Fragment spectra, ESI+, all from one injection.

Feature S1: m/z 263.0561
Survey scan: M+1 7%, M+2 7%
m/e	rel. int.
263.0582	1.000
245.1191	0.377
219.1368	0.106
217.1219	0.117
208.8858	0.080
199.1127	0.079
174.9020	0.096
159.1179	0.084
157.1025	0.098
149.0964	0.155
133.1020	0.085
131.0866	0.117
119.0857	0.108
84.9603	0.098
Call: Likely inorganic or metal-containing ion. This scan alone may not settle the call. (p = 0.78). Elutes at 739 s. CE 32.

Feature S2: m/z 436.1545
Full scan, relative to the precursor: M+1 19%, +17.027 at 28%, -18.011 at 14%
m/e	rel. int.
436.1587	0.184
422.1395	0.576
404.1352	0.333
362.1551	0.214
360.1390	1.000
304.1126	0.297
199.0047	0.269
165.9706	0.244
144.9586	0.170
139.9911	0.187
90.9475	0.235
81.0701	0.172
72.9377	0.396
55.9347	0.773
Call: Losses from the precursor: C2H2O3 to 362.1551, C5H8O4 to 304.1126. By mass alone: 81.0701 C6H9+. No formula scored well. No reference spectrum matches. Elutes at 740 s. CE 32.

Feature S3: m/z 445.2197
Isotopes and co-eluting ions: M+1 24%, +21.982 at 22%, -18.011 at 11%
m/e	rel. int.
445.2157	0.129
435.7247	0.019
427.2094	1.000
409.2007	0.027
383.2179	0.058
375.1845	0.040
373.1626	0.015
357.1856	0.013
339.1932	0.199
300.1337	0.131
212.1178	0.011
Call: Losses from the precursor: H2O to 427.2094. Fragment formulas: 427.2094 C23H32NaO6+, 339.1932 C20H28NaO3+. Tentative composition C23H34NaO7+. (p = 0.65). Elutes at 740 s. CE 32.

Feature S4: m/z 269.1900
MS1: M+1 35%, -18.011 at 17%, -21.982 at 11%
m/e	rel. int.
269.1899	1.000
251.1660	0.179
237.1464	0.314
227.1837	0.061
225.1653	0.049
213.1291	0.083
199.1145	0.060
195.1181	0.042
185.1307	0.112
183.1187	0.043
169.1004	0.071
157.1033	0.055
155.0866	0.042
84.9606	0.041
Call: Ion formula C19H25O+; adduct and structure open. This ion alone may not settle the call. Elutes at 740 s. CE 32.

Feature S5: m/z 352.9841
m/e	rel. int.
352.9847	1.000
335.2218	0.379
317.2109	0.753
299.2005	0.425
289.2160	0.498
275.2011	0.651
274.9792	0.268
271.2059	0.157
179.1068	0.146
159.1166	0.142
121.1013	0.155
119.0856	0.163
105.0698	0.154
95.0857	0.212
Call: Likely inorganic or metal-containing ion. This scan alone may not settle the call. (p = 0.78) The spectrum may be mixed. Elutes at 741 s. CE 32.

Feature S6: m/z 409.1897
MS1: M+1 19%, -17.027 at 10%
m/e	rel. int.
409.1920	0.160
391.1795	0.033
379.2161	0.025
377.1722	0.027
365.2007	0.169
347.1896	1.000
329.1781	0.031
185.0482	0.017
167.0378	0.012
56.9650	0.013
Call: Losses from the precursor: CO2 to 365.2007. Ranked ion formulas (unconfirmed): C18H33O8S+ (score 0.12, explains 82%). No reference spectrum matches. Elutes at 741 s. CE 32.

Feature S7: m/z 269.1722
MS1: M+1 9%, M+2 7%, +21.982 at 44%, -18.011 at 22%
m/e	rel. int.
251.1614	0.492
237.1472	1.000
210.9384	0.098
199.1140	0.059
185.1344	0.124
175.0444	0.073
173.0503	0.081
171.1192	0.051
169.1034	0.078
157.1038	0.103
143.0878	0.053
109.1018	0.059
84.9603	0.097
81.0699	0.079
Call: Losses from the precursor: H2O to 251.1614, CH4O to 237.1472. Tentative composition C13H26NaO4+. May be an in-source fragment. (p = 0.60). Elutes at 741 s. CE 32.

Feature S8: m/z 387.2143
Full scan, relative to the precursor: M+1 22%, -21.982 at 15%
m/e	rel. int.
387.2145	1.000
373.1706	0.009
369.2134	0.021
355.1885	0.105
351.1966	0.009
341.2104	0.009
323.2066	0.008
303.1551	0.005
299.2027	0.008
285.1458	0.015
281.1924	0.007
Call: Losses from the precursor: CH4O to 355.1885. Likely formula C21H32O5 ([M+Na]+, ion C21H32NaO5+). (p = 0.87). Elutes at 742 s. CE 32.

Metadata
Organism: Homo sapiens
Instrument: Thermo Q Exactive HF-X Orbitrap
Preparation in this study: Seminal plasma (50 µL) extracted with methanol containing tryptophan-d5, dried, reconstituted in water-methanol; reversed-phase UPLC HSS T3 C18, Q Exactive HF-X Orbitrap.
Sample: birth outcome: Not-live birth; clinical group: low semen quality; material: seminal plasma; chromatography: Reversed phase; Acquity UPLC HSS T3 C18 (100 x 2.1mm, 1.8um)
Study: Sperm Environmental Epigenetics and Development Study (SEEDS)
